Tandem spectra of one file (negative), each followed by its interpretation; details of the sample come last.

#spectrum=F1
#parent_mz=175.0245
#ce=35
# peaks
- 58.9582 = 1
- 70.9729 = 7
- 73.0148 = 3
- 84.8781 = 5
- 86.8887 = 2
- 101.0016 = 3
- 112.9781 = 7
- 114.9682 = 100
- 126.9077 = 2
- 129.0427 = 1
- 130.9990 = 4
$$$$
Ion formula probably C6H7O6-. A better scan would help confirm this. Much of the strong signal is not assigned to this ion. RT 1029 s.

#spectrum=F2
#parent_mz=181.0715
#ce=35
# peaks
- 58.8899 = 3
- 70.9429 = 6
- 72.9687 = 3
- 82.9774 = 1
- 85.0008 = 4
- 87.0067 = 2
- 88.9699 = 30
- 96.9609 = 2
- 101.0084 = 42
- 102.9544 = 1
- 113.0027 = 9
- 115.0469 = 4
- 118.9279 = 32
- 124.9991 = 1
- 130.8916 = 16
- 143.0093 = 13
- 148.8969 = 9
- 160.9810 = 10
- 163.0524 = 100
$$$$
Ion formula probably C6H13O6-. A better scan would help confirm this. Much of the strong signal is not assigned to this ion. RT 1029 s.

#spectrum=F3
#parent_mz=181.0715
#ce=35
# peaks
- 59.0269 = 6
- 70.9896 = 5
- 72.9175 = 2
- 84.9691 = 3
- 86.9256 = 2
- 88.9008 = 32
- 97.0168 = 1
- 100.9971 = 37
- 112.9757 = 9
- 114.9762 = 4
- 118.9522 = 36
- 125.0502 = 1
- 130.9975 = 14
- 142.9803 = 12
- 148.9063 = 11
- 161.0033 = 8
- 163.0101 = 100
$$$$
Ion formula probably C6H13O6-. A better scan would help confirm this. Much of the strong signal is not assigned to this ion. RT 1033 s.

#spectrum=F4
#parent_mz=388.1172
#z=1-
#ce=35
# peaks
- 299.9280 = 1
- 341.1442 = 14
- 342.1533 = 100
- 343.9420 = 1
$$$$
The ion is C13H23O13-. The selected precursor is its M+1 isotope peak. RT 1036 s.

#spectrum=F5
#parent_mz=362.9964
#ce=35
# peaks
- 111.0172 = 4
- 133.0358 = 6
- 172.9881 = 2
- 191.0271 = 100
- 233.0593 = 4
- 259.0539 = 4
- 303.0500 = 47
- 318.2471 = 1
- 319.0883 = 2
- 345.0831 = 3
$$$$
Reads as inorganic or metal-containing ion. A better scan would help confirm this. RT 1038 s.

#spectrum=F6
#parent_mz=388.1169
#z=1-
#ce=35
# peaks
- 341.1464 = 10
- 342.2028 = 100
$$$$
Ion formula probably C13H23O13-. The selected precursor is its M+1 isotope peak. RT 1039 s.

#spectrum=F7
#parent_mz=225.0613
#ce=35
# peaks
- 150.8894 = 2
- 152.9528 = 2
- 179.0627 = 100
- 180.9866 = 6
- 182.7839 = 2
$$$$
The ion is C7H13O8-. A better scan would help confirm this. Much of the strong signal is not assigned to this ion. RT 1041 s.

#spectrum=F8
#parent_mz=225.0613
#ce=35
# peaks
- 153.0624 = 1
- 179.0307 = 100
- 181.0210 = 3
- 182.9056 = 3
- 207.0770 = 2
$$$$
The ion is C7H13O8-. A better scan would help confirm this. Much of the strong signal is not assigned to this ion. RT 1044 s.

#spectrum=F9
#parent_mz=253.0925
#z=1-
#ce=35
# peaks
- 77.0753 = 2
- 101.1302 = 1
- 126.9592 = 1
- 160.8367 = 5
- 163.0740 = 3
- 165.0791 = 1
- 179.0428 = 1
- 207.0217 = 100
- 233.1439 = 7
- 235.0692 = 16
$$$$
Ion formula probably C9H17O8-. Much of the strong signal is not assigned to this ion. RT 1045 s.

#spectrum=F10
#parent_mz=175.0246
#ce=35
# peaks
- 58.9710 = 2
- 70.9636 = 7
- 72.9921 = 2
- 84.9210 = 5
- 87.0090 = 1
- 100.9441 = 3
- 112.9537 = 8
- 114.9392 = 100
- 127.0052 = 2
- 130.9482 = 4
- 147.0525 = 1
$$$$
Ion formula probably C6H7O6-. Much of the strong signal is not assigned to this ion. RT 1050 s.

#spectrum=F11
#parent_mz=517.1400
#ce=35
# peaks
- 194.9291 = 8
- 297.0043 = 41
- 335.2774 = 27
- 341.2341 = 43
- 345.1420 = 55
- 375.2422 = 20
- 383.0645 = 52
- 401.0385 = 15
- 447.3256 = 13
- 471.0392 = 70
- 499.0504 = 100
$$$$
Ion formula probably C18H29O17-. A better scan would help confirm this. Much of the strong signal is not assigned to this ion. RT 1055 s.

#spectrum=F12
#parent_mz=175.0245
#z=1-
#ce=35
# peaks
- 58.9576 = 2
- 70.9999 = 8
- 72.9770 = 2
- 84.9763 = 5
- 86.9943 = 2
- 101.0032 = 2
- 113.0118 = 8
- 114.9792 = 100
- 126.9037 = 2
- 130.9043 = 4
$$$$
Ion formula probably C6H7O6-. A better scan would help confirm this. Much of the strong signal is not assigned to this ion. RT 1055 s.

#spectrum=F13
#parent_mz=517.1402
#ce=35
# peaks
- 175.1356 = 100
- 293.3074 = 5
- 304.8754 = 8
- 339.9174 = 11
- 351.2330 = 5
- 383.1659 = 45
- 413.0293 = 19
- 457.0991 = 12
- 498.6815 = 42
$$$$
Ion formula probably C18H29O17-. A better scan would help confirm this. Much of the strong signal is not assigned to this ion. RT 1057 s.

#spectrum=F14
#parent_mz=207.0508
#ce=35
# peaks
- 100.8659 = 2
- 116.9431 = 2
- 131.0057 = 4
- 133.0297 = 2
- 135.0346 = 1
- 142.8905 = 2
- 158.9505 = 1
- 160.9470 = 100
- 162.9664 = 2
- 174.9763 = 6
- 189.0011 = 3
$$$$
The ion is C7H11O7-. A better scan would help confirm this. Much of the strong signal is not assigned to this ion. The spectrum may be mixed. RT 1058 s.

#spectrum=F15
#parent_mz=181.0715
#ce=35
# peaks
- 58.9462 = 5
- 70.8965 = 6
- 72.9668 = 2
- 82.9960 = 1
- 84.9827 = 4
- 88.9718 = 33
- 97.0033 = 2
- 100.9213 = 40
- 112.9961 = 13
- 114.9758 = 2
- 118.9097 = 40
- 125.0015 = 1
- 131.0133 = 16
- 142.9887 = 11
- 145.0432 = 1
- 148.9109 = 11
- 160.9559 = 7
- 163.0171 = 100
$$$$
Ion formula probably C6H13O6-. A better scan would help confirm this. Much of the strong signal is not assigned to this ion. The spectrum may be mixed. RT 1058 s.

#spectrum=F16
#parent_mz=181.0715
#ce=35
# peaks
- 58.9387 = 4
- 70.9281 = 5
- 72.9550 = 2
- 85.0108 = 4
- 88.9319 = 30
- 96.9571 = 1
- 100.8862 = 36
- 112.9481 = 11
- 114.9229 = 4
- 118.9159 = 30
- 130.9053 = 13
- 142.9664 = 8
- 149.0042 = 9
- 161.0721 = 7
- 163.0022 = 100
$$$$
Ion formula probably C6H13O6-. A better scan would help confirm this. Much of the strong signal is not assigned to this ion. RT 1060 s.

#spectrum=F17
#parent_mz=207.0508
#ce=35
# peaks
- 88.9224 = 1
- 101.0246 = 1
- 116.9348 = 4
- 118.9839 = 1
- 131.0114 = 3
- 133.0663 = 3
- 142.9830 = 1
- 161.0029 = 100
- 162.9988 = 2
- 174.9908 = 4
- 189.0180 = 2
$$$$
The ion is C7H11O7-. A better scan would help confirm this. Much of the strong signal is not assigned to this ion. RT 1060 s.

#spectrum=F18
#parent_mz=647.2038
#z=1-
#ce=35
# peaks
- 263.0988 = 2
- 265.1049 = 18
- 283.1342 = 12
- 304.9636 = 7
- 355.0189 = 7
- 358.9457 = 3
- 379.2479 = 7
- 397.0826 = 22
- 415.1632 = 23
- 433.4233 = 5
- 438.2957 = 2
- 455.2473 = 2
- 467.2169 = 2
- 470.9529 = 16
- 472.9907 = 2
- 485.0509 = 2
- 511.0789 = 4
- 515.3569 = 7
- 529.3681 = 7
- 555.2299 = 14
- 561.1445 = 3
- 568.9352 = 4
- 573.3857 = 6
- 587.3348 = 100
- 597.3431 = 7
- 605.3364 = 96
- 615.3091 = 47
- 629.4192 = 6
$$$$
Ion formula probably C24H39O20-. Much of the strong signal is not assigned to this ion. RT 1062 s.

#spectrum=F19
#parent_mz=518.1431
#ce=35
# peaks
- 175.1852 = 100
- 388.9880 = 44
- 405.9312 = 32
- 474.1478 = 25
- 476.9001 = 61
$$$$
Ion formula probably C18H29O17-. The selected precursor is its M+1 isotope peak. The spectrum may be mixed. RT 1063 s.

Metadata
Listed for the study as a whole: Petroselinum crispum, blank sample
MS platform: LTQ-FT (Thermo Fisher Scientific)
Run details: cultivar: Paramount; tissue: shoot; organism: Petroselinum crispum; treatment: cultivation shelf grown, 15N labeled
Project: LC-MS analysis of parsley
Accession: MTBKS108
